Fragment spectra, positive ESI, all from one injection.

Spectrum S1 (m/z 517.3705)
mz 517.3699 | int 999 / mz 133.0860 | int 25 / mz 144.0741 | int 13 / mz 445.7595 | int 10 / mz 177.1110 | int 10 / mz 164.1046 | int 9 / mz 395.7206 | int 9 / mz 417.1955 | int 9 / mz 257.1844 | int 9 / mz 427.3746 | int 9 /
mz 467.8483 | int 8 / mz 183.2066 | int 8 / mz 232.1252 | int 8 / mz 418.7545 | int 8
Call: Ion formula probably C26H54NaO8+. A better scan would help confirm this. Observed at 387 s.

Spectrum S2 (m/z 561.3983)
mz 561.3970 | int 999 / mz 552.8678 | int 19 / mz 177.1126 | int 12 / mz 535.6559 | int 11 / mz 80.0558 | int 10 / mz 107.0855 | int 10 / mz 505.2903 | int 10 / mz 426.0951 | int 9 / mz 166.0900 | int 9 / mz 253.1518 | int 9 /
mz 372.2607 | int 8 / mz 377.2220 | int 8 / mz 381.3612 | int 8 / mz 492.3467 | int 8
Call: Ion formula probably C28H58NaO9+. A better scan would help confirm this. Observed at 387 s.

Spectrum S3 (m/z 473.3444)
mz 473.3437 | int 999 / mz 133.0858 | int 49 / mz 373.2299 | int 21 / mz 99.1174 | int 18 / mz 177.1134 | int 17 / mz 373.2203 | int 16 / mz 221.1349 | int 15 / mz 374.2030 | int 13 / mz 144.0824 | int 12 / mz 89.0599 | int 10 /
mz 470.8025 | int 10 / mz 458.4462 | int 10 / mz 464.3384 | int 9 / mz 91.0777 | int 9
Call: Ion formula probably C24H50NaO7+. A better scan would help confirm this. Observed at 387 s.

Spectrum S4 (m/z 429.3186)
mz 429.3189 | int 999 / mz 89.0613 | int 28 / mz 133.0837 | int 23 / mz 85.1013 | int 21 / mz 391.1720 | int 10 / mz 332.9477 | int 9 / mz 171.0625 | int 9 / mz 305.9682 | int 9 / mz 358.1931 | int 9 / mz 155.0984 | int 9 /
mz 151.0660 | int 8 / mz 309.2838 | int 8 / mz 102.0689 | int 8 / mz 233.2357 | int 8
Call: Ion formula probably C22H46NaO6+. A better scan would help confirm this. Observed at 387 s.

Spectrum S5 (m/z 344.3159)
mz 344.3158 | int 999 | annotation C20H42NO3+ (precursor) / mz 106.0862 | int 920 | annotation C4H12NO2+ / mz 88.0757 | int 369 | annotation C4H10NO+ / mz 283.2645 | int 177 / mz 326.3045 | int 86 | annotation C20H40NO2+ (loss of H2O) / mz 342.2688 | int 70
Call: Likely N,N-bis(2-hydroxyethyl)hexadecanamide, CCCCCCCCCCCCCCCC(=O)N(CCO)CCO or a close isomer (C20H41NO3, [M+H]+). Likely class: Fatty Acyls. Observed at 388 s.
Chance of each structure for C20H41NO3 [M+H]+: N,N-bis(2-hydroxyethyl)hexadecanamide, CCCCCCCCCCCCCCCC(=O)N(CCO)CCO, p=0.78; none of these, p=0.22

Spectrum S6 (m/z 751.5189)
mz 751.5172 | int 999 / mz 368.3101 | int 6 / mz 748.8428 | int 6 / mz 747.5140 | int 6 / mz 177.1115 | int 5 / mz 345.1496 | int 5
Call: Ion formula probably C43H77O6P2+. A better scan would help confirm this. Observed at 388 s.

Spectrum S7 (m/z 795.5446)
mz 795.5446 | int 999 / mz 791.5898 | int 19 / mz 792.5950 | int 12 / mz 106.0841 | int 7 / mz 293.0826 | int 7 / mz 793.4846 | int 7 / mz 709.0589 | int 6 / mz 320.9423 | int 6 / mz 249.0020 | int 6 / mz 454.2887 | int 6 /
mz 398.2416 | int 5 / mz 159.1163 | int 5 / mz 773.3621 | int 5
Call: Ion formula probably C39H80NaO14+. Another ion of the same compound would help confirm this. Observed at 388 s.

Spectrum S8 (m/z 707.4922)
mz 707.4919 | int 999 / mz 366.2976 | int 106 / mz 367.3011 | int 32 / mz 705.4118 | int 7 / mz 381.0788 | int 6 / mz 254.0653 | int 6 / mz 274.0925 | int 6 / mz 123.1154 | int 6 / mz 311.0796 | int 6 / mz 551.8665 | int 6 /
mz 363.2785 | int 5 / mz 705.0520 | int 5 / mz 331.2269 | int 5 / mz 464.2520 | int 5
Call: Ion formula probably C46H69NaO2P+. A better scan would help confirm this. Observed at 388 s.

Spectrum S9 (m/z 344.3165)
mz 106.0865 | int 999 | annotation C4H12NO2+ / mz 344.3164 | int 773 | annotation C20H42NO3+ (precursor) / mz 88.0756 | int 410 | annotation C4H10NO+ / mz 283.2611 | int 233 / mz 326.3093 | int 54 / mz 107.0913 | int 40
Call: Likely N,N-bis(2-hydroxyethyl)hexadecanamide, CCCCCCCCCCCCCCCC(=O)N(CCO)CCO or a close isomer (C20H41NO3, [M+H]+). Observed at 389 s.
Chance of each structure for C20H41NO3 [M+H]+: N,N-bis(2-hydroxyethyl)hexadecanamide, CCCCCCCCCCCCCCCC(=O)N(CCO)CCO, p=0.78; none of these, p=0.22

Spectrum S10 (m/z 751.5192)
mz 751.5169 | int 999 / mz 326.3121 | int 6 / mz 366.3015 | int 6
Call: Ion formula probably C43H77O6P2+. A better scan would help confirm this. Observed at 389 s.

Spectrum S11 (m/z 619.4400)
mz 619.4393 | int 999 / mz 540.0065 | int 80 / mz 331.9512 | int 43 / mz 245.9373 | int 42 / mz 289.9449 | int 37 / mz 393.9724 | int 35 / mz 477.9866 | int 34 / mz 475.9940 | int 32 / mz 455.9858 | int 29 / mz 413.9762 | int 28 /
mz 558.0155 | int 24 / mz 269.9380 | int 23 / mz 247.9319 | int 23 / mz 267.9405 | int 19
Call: Ion formula probably C31H64NaO10+. Another ion of the same compound would help confirm this. Observed at 390 s.

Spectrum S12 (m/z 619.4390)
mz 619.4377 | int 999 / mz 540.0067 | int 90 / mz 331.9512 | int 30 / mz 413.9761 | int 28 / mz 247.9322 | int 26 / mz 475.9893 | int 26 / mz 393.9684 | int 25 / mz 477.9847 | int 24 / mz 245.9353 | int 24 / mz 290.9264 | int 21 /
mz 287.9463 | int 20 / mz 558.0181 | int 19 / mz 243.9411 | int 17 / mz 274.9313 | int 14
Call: Ion formula probably C31H64NaO10+. Another ion of the same compound would help confirm this. Observed at 391 s.

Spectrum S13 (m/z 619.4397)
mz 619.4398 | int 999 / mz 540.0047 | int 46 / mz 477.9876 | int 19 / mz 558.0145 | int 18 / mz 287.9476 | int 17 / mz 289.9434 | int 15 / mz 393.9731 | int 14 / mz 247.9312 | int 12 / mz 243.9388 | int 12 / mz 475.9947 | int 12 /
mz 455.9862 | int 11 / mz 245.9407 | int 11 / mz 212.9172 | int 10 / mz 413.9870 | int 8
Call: Ion formula probably C31H64NaO10+. Another ion of the same compound would help confirm this. Observed at 392 s.

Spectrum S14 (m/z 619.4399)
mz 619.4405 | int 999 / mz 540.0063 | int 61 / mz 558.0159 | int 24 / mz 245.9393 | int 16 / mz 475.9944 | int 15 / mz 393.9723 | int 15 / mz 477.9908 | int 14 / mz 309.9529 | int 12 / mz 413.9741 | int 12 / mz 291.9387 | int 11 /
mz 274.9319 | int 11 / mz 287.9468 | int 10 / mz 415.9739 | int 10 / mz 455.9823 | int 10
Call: Composition C31H64NaO10+; not identified further. Another ion of the same compound would help confirm this. Observed at 392 s.

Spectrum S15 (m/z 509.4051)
mz 327.2014 | int 999 | annotation C14H31O8+ / mz 509.4030 | int 718 | annotation C27H57O8+ (precursor) / mz 89.0597 | int 687 / mz 133.0866 | int 440 / mz 177.1076 | int 334 / mz 221.1325 | int 300 / mz 328.2092 | int 231 / mz 85.1016 | int 209 | annotation C6H13+ / mz 183.2154 | int 181 / mz 178.1102 | int 134 /
mz 117.0903 | int 131 | annotation C6H13O2+ / mz 283.1742 | int 115 | annotation C12H27O7+ / mz 210.1108 | int 112 / mz 196.9604 | int 103
Call: Ion formula probably C27H57O8+. Observed at 394 s.
Chance of each structure for C27H56O8 [M+H]+: CCCCCCCOCCOCCOCCOCCOCCOCCOCCOCCCCCC, p=0.05; CCCCCCCCCCCCCOCCOCCOCCOCCOCCOCCOCCO, p=0.05; CCCCCCCCC(CCCC)OCCOCCOCCOCCOCCOCCOCCO, p=0.04; CCCCCCCCCCCCC(COCCOCCOCCOCCOCCOCCO)OC, p=0.04; CCCCCCCC(CCCCC)OCCOCCOCCOCCOCCOCCOCCO, p=0.04; none of these, p=0.78

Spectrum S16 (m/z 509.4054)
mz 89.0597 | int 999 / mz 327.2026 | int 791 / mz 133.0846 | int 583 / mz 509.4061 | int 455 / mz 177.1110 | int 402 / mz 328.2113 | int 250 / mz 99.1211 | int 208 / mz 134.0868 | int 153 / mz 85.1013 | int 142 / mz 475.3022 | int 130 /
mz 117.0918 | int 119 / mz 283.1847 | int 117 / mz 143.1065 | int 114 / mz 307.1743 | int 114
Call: Ion formula probably C27H57O8+. A better scan would help confirm this. Observed at 395 s.

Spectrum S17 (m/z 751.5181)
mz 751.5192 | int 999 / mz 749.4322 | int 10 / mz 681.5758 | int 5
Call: Composition C37H76NaO13+; not identified further. Another ion of the same compound would help confirm this. Observed at 395 s.

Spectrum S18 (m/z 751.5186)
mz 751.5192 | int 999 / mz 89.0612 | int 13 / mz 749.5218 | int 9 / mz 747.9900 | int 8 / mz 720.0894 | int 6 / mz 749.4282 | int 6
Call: Composition C37H76NaO13+; not identified further. Another ion of the same compound would help confirm this. Observed at 396 s.

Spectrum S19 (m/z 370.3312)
mz 370.3317 | int 999 | annotation C22H44NO3+ (precursor) / mz 106.0855 | int 735 | annotation C4H12NO2+ / mz 88.0745 | int 323 / mz 309.2801 | int 147 / mz 352.3214 | int 108 | annotation C22H42NO2+ (loss of H2O) / mz 310.2820 | int 43 / mz 107.0881 | int 41 / mz 119.0870 | int 36
Call: Composition C22H44NO3+; not identified further. A better scan would help confirm this. Observed at 397 s.

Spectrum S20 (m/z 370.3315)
mz 370.3322 | int 999 | annotation C22H44NO3+ (precursor) / mz 106.0859 | int 746 | annotation C4H12NO2+ / mz 88.0758 | int 128 | annotation C4H10NO+ / mz 309.2802 | int 127 / mz 352.3190 | int 38 | annotation C22H42NO2+ (loss of H2O)
Call: Probably FA 18:1 amide of diethanolamine, C22H43NO3, as [M+H]+. Observed at 398 s.

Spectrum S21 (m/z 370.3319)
mz 370.3309 | int 999 | annotation C22H44NO3+ (precursor) / mz 106.0862 | int 706 | annotation C4H12NO2+ / mz 88.0764 | int 166 | annotation C4H10NO+ / mz 309.2782 | int 84 | annotation C20H37O2+ (loss of C2H7NO) / mz 352.3213 | int 60 | annotation C22H42NO2+ (loss of H2O) / mz 353.3290 | int 29
Call: Composition C22H44NO3+; not identified further. A better scan would help confirm this. Observed at 399 s.

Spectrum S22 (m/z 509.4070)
mz 327.2021 | int 999 | annotation C14H31O8+ / mz 89.0620 | int 835 / mz 509.4056 | int 549 | annotation C27H57O8+ (precursor) / mz 133.0854 | int 529 / mz 177.1125 | int 361 / mz 134.0866 | int 311 / mz 183.2122 | int 179 / mz 85.1005 | int 159 | annotation C6H13+ / mz 328.1895 | int 135 / mz 178.1128 | int 120 /
mz 133.1252 | int 115 / mz 221.1430 | int 94 / mz 222.1426 | int 82 / mz 284.9442 | int 82
Call: Ion C27H57O8+, likely [M+H]+ of C27H56O8; structure open. A better scan would help confirm this. Observed at 400 s.
Chance of each structure for C27H56O8 [M+H]+: CCCCCCCCCCCCCOCCOCCOCCOCCOCCOCCOCCO, p=0.28; none of these, p=0.72

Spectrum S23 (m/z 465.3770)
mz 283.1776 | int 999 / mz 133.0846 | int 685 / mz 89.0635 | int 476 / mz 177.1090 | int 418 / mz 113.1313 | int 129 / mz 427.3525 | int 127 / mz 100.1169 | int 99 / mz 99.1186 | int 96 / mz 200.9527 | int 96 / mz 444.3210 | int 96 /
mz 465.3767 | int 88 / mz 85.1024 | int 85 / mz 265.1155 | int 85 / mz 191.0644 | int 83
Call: Ion formula probably C25H53O7+. A better scan would help confirm this. Observed at 401 s.

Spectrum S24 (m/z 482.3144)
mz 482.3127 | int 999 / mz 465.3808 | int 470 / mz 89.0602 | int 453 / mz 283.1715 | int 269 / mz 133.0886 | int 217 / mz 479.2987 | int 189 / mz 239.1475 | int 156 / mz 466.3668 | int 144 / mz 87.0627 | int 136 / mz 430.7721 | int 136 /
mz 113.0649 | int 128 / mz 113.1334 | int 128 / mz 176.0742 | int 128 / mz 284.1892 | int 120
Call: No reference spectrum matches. No confident formula. Fragments with one fitting formula: 89.0602 C4H9O2+. Observed at 401 s.

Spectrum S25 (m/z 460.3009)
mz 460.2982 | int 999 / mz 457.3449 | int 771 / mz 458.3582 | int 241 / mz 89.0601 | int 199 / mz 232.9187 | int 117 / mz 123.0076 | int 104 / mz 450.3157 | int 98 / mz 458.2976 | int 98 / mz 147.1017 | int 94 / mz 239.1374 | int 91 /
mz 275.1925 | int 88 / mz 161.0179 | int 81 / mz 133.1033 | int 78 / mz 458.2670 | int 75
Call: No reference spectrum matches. No confident formula. Fragments with one fitting formula: 147.1017 C7H15O3+, 89.0601 C4H9O2+. Observed at 404 s.

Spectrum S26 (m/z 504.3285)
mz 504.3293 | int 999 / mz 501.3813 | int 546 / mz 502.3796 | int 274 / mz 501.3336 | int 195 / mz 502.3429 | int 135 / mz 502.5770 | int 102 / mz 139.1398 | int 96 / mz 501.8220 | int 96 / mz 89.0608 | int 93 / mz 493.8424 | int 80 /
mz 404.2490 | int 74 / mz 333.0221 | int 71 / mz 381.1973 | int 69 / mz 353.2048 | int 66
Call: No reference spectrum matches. No confident formula. Observed at 404 s.

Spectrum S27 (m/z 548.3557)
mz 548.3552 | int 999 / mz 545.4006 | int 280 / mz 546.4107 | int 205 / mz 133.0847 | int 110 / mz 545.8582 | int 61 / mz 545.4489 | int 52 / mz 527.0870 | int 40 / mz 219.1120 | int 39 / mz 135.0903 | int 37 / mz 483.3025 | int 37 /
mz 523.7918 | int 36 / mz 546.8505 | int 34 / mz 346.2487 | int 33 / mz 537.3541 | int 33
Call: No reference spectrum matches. No confident formula. Observed at 405 s.

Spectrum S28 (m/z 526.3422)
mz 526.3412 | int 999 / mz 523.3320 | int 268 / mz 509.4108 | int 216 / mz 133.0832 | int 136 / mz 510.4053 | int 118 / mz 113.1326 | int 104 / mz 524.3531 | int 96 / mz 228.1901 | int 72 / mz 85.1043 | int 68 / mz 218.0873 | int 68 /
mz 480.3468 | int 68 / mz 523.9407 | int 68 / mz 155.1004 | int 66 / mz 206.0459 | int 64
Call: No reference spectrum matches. No confident formula. Fragments with one fitting formula: 113.1326 C8H17+. Observed at 405 s.

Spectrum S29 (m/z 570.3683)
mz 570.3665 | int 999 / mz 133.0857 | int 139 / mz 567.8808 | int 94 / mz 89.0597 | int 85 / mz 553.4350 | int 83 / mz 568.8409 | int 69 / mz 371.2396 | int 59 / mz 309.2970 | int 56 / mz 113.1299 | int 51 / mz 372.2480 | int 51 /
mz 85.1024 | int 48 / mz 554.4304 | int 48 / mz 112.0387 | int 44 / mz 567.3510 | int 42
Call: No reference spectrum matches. No confident formula. Fragments with one fitting formula: 133.0857 C6H13O3+, 112.0387 C5H6NO2+, 89.0597 C4H9O2+. Observed at 406 s.
